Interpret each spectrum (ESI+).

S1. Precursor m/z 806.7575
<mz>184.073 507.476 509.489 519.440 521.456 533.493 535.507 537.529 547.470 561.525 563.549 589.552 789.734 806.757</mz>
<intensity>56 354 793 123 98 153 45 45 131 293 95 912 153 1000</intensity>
The ion is C51H100NO5+. A better scan would help confirm this. It comes off at 629 s.

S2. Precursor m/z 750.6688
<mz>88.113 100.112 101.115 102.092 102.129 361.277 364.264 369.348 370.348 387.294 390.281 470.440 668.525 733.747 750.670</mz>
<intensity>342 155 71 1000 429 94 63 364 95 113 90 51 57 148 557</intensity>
Low-mass fragments fit 102.092 C5H12NO+, 100.112 C6H14N+, 88.113 C5H14N+. No formula scored well. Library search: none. It comes off at 640 s.

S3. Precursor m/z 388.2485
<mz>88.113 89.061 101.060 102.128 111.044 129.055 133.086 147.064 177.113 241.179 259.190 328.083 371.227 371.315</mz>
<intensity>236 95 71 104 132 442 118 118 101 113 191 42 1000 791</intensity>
Low-mass fragments fit 133.086 C6H13O3+, 102.128 C6H16N+, 101.060 C5H9O2+. No formula scored well. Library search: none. It comes off at 734 s.

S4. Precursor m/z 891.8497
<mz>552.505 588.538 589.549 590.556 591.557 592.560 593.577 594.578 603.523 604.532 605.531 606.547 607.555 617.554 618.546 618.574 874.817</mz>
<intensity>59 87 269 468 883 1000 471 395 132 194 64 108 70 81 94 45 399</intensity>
Tentative composition C56H111N2O5+. Another ion of the same compound would help confirm this. It comes off at 658 s.

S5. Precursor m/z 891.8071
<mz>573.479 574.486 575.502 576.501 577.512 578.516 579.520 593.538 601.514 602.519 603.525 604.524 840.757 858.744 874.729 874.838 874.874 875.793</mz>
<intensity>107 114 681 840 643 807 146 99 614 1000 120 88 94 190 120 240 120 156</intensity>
The ion is C55H107N2O6+. Another ion of the same compound would help confirm this. Confidence 0.92. It comes off at 622 s.
Assigned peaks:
576.501 C36H66NO4+
577.512 C32H69N2O6+
578.516 C36H68NO4+
601.514 C34H69N2O6+
603.525 C38H69NO4+•
875.793 C55H105NO6+•

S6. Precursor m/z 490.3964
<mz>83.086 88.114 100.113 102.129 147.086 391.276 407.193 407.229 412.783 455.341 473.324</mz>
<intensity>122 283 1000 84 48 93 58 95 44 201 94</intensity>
Low-mass fragments fit 100.113 C6H14N+, 83.086 C6H11+. No formula scored well. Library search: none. It comes off at 723 s.

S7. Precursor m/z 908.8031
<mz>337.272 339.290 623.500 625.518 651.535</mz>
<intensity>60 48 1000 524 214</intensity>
Tentative composition C57H107NNaO5+. Another ion of the same compound would help confirm this. Confidence 0.70. It comes off at 641 s.
Assigned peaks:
339.290 C21H39O3+
623.500 C39H68NaO4+
625.518 C39H70NaO4+
651.535 C41H72NaO4+

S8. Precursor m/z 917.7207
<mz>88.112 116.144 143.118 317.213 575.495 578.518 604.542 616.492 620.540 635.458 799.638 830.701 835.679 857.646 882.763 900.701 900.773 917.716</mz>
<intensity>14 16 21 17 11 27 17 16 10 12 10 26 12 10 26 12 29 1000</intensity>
The ion is C57H98NaO7+. Another ion of the same compound would help confirm this. It comes off at 588 s.

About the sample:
Organism or sample type: Homo sapiens
Material: postmortem serum
Method: positive mode
Clinical group: Sudden Infant Death Syndrome
Title: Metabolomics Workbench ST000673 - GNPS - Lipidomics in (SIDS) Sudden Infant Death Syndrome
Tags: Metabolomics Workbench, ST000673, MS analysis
